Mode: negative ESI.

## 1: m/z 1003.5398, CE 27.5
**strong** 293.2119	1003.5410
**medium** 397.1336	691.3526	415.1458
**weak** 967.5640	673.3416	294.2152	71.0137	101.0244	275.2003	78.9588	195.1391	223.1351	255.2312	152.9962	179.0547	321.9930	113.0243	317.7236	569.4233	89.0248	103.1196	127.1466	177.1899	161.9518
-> Small ions: 101.0244 C4H5O3-, 71.0137 C3H3O2-.

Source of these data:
Source given for the study: Osmanthus fragrans
Instrument: Q Exactive
Data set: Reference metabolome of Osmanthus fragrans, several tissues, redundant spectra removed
